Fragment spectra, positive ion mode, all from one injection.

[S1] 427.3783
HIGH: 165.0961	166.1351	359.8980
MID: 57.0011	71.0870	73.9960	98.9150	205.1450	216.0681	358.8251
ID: Composition C26H51O4+; not identified further. A better scan would help confirm this. Some main peaks are unassigned, so the spectrum may be mixed. It comes off at 39.0 min.

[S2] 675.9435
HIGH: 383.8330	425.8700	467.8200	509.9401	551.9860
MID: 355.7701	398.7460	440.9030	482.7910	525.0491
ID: Reads as inorganic or metal-containing ion. Confidence 0.65. It comes off at 39.0 min.

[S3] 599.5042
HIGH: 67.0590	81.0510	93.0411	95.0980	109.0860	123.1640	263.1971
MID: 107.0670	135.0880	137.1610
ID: No confident match or formula. It comes off at 39.0 min.

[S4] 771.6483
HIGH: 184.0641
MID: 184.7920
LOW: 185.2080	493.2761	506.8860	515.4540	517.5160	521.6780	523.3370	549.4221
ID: Tentative composition C47H88NaO6+. This ion alone may not settle the call. Some main peaks are unassigned, so the spectrum may be mixed. It comes off at 39.0 min.

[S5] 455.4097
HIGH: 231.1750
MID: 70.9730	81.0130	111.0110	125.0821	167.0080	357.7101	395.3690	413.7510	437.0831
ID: Unassigned. It comes off at 39.0 min.

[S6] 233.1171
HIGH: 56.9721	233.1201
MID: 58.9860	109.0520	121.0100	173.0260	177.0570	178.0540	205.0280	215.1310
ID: No confident match or formula. It comes off at 39.0 min.

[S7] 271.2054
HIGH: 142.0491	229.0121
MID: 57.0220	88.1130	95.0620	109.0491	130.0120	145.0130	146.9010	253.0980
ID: No confident match or formula. It comes off at 39.0 min.

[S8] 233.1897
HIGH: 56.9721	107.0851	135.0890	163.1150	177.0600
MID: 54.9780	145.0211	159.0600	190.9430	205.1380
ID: No annotation. It comes off at 39.0 min.

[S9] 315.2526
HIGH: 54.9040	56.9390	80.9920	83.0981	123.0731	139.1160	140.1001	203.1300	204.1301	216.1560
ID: Composition C18H35O4+; not identified further. A better scan would help confirm this. Some main peaks are unassigned, so the spectrum may be mixed. It comes off at 39.0 min.

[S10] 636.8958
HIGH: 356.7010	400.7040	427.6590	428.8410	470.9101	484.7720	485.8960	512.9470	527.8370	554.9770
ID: Reads as inorganic or metal-containing ion. Confidence 0.65. It comes off at 39.0 min.

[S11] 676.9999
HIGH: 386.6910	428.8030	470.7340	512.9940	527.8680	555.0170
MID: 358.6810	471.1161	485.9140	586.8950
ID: Reads as inorganic or metal-containing ion. Confidence 0.65. It comes off at 39.0 min.

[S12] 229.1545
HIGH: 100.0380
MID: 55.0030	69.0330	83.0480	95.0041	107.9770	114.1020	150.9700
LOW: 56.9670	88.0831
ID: Tentative composition C11H21N2O3+. A better scan would help confirm this. Confidence 0.79. It comes off at 39.0 min.
Peaks: 69.0330 C4H5O+ loss of C7H16N2O2; 83.0480 C5H7O+ loss of C6H14N2O2; 100.0380 C4H6NO2+ loss of C7H15NO

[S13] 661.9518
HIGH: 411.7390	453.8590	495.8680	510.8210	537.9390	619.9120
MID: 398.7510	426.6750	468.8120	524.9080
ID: Reads as inorganic or metal-containing ion. Confidence 0.65. It comes off at 39.0 min.

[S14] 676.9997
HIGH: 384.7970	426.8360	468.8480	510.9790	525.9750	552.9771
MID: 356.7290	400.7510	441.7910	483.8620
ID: Reads as inorganic or metal-containing ion. Confidence 0.65. It comes off at 39.0 min.

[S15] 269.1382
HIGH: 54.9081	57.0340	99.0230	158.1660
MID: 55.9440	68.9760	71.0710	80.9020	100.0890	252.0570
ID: Tentative composition C14H21O5+. It comes off at 39.0 min.

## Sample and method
Organism or sample type: Homo sapiens
Mass spectrometer: Orbitrap Eclipse
Preparation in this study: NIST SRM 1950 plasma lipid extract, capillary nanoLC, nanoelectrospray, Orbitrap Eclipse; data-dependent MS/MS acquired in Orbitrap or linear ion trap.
Study design: Lipidomics of NIST SRM 1950 reference plasma was used to test a capillary LC/nanoelectrospray method on an Orbitrap Tribrid instrument. MS/MS acquisition in the Orbitrap analyzer was compared with acquisition in the quadrupole linear ion trap (QLT), each in triplicate.
Run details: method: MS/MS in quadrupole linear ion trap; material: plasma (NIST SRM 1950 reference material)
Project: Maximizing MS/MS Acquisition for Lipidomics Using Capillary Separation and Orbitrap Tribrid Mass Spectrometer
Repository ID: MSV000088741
